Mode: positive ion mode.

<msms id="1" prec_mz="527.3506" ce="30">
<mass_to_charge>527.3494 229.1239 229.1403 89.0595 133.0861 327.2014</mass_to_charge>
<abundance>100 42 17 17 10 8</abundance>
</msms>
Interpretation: Ion C26H52N2NaO5S+, likely [M+Na]+ of C26H52N2O5S; structure open. This ion alone may not settle the call.

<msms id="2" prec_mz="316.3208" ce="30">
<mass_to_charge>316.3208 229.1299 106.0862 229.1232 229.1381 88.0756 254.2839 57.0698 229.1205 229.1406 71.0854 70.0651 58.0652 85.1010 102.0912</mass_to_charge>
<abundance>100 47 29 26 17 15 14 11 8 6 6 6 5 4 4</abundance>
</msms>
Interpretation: The ion is C19H42NO2+.

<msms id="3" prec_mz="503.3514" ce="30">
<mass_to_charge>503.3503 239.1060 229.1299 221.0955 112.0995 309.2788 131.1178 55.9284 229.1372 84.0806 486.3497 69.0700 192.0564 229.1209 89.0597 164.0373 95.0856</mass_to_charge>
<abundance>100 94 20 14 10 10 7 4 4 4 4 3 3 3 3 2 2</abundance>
<label>"C26H51N2O5S+ (precursor)" "" "" "" "" "C20H37O2+ loss of C6H14N2O3S" "C6H15N2O+" "" "" "" "" "" "" "" "" "" ""</label>
</msms>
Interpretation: Best ion formula, uncertain: C26H51N2O5S+.

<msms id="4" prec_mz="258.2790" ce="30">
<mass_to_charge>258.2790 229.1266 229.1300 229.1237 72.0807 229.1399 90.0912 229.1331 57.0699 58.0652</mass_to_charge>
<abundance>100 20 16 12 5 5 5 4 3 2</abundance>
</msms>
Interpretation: Fragments with one fitting formula: 90.0912 C4H12NO+, 72.0807 C4H10N+, 58.0652 C3H8N+, 57.0699 C4H9+. No confident formula. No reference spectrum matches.

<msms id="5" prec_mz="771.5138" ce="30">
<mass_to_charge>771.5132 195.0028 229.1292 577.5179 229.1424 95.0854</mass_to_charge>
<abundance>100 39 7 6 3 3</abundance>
<label>"C40H77NaO10P+ (precursor)" "C3H9NaO6P+" "" "" "" "C7H11+"</label>
</msms>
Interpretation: Best ion formula, uncertain: C40H77NaO10P+.

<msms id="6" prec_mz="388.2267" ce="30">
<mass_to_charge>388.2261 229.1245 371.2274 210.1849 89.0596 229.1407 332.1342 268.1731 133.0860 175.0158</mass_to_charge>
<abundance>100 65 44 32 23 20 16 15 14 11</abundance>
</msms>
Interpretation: Fragments with one fitting formula: 133.0860 C6H13O3+, 89.0596 C4H9O2+. No confident formula. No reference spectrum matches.

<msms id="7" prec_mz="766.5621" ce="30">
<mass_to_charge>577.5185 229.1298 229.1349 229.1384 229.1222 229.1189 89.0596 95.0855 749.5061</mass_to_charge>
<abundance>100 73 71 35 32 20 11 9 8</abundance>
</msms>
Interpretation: Fragments with one fitting formula: 95.0855 C7H11+, 89.0596 C4H9O2+. No confident formula. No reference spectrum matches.

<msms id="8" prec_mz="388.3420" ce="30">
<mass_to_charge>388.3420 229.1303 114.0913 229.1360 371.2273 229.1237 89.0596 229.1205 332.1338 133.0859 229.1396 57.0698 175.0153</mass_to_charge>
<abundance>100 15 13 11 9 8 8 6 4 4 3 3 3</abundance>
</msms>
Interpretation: Fragments with one fitting formula: 133.0859 C6H13O3+, 114.0913 C6H12NO+, 89.0596 C4H9O2+, 57.0698 C4H9+. No confident formula. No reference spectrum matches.

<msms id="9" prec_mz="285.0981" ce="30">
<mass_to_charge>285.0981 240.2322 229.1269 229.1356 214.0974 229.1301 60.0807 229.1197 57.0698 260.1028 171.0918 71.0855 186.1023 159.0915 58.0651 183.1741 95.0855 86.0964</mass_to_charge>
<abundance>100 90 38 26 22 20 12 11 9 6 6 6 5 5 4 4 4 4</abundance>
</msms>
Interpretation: Fragments with one fitting formula: 171.0918 C11H11N2+, 159.0915 C10H11N2+, 71.0855 C5H11+, 60.0807 C3H10N+, 57.0698 C4H9+. No confident formula. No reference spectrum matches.

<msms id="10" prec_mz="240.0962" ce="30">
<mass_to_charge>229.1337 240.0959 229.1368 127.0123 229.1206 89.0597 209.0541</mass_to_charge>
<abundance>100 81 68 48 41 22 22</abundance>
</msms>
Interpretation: The ion is C13H17ClNO+. What was isolated is the M+2 isotope of that ion.

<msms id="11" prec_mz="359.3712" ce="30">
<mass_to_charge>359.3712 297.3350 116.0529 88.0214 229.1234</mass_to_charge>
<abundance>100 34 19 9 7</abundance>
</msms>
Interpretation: The ion is C22H48NO2+. What was isolated is the M+1 isotope of that ion.

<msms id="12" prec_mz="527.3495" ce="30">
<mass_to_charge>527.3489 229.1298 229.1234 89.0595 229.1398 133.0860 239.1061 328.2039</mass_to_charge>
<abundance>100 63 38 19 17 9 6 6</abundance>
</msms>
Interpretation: Ion C26H52N2NaO5S+, likely [M+Na]+ of C26H52N2O5S; structure open. This ion alone may not settle the call.

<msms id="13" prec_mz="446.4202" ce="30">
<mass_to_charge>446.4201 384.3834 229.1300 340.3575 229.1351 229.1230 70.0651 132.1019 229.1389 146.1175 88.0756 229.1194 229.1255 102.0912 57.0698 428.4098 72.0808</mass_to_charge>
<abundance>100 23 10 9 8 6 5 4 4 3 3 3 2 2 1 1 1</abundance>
<label>"C26H56NO4+ (precursor)" "C24H50NO2+ loss of C2H6O2" "" "C22H46NO+ loss of C4H10O3" "" "" "C4H8N+" "C6H14NO2+" "" "C7H16NO2+" "C4H10NO+" "" "" "C5H12NO+" "C4H9+" "C26H54NO3+ loss of H2O" "C4H10N+"</label>
</msms>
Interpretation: Tentatively CCCCCCCCCCCCCCCCCCN(CCOCCO)CCOCCO or a related isomer (C26H55NO4, [M+H]+).
Possible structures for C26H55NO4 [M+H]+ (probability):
- CCCCCCCCCCCCCCCCCCN(CCOCCO)CCOCCO: 0.59
- other: 0.41

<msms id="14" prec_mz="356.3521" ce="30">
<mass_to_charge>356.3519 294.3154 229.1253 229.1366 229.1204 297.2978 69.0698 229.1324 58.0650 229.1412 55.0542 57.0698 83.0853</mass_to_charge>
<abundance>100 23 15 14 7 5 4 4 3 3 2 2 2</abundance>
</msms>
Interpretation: Ion C22H46NO2+, likely [M+H]+ of C22H45NO2; structure open.

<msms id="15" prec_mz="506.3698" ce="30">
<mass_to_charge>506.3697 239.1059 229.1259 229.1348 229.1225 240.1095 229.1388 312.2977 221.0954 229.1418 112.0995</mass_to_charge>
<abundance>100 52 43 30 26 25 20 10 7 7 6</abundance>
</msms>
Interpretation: Ion C26H53N2O5S+, likely [M+H]+ of C26H52N2O5S; structure open. What was isolated is the M+1 isotope of that ion.

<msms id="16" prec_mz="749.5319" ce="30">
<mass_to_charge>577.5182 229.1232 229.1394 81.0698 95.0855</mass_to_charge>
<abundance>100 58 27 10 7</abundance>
<label>"C37H69O4+ loss of C3H9O6P" "" "" "C6H9+" "C7H11+"</label>
</msms>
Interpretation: Ion C40H78O10P+, likely [M+H]+ of C40H77O10P; structure open. Likely class: Glycerophospholipids.

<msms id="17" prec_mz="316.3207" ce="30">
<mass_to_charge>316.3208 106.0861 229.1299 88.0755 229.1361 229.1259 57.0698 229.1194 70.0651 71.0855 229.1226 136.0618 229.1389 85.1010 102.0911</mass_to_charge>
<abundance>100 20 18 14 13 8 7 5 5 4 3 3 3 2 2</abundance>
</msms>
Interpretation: The ion is C19H42NO2+.

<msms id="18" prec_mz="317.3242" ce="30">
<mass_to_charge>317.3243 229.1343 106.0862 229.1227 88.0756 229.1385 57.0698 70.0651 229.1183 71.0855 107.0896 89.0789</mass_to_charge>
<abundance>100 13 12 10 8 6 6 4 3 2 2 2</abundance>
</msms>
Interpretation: The ion is C19H42NO2+. What was isolated is the M+1 isotope of that ion.

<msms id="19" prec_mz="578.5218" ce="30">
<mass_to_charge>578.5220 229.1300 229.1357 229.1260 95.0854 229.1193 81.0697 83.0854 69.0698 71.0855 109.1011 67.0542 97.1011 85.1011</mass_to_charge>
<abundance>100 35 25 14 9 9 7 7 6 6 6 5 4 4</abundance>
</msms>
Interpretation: The ion is C37H69O4+. What was isolated is the M+1 isotope of that ion.

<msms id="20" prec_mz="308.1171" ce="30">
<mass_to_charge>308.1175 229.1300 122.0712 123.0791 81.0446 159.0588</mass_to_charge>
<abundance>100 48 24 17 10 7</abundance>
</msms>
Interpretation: Fragments with one fitting formula: 122.0712 C6H8N3+, 81.0446 C4H5N2+. No confident formula. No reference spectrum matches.

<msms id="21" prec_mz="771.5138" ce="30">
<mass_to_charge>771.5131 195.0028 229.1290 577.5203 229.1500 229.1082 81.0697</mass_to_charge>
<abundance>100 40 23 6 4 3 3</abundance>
<label>"C40H77NaO10P+ (precursor)" "C3H9NaO6P+" "" "C37H69O4+ loss of C3H8NaO6P" "" "" "C6H9+"</label>
</msms>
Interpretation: Best ion formula, uncertain: C40H77NaO10P+.

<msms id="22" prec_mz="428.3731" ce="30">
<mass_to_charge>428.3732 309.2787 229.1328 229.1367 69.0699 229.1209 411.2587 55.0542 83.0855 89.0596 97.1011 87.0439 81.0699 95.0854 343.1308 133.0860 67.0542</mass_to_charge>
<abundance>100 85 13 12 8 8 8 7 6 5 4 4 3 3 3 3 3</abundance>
<label>"C25H50NO4+ (precursor)" "C20H37O2+ loss of C5H13NO2" "" "" "C5H9+" "" "" "C4H7+" "C6H11+" "" "C7H13+" "C4H7O2+" "C6H9+" "" "" "" ""</label>
</msms>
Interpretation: Best ion formula, uncertain: C25H50NO4+.
Possible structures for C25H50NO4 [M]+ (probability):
- CCCCCCCCC=CCCCCCCCC(=O)OCC[N+](C)(CCO)CCO: 0.19
- CCCCCCCCC=CCCCCCCCC(=O)OCC[N+](C)(C)CC(O)CO: 0.12
- other: 0.69
